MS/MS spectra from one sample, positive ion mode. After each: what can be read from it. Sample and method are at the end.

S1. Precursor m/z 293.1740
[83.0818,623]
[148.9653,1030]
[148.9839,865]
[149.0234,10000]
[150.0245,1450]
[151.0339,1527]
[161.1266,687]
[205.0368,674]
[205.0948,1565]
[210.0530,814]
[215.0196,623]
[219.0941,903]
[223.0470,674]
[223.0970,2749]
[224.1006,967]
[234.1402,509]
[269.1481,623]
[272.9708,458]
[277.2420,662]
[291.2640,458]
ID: Ion formula probably C17H25O4+. Retention time: 6.6 min.
Possible structures for C17H24O4 [M+H]+ (probability): 6% monoisononyl phthalate, CC(C)CCCCCCOC(=O)c1ccccc1C(=O)O; 4% 1-O-butyl 2-O-pentyl benzene-1,2-dicarboxylate, CCCCCOC(=O)c1ccccc1C(=O)OCCCC; 3% 2-(4-methyloctoxycarbonyl)benzoic acid, CCCCC(C)CCCOC(=O)c1ccccc1C(=O)O; 87% not listed

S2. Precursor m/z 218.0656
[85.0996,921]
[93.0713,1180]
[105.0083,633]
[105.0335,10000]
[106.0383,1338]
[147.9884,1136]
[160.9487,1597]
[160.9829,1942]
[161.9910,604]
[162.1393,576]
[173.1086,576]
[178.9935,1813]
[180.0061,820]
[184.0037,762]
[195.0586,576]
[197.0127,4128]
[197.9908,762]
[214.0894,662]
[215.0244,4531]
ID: By mass alone: 93.0713 C7H9+, 85.0996 C6H13+. Retention time: 5.5 min.

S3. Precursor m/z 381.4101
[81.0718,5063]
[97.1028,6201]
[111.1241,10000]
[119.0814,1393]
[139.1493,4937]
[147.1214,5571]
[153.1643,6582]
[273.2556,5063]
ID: By mass alone: 153.1643 C11H21+, 139.1493 C10H19+, 97.1028 C7H13+. Retention time: 9.8 min.

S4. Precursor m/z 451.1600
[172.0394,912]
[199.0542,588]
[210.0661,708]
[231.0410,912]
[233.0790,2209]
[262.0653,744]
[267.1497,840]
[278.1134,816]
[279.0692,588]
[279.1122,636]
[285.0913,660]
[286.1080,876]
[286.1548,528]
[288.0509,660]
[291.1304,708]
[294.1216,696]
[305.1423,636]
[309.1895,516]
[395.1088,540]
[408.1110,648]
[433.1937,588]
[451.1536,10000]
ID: Tentative formulas, best first: C23H23N4O6+ (score 0.17, explains 96%). Retention time: 3.1 min.

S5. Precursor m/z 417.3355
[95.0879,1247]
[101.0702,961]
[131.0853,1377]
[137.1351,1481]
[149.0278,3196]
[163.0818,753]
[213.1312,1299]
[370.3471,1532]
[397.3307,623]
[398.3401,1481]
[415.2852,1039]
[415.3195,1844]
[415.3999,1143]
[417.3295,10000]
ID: Mass differences fit HF to 397.3307. By mass alone: 101.0702 C4H9N2O+. Retention time: 8.8 min.

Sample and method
Organism: Homo sapiens
MS platform: maXis
Sample: method: reverse phase C18, positive ESI, maXis II; material: skin swab; treatment: decomposition of donor body outdoors; extract: 80% methanol; clinical group: deceased
Title: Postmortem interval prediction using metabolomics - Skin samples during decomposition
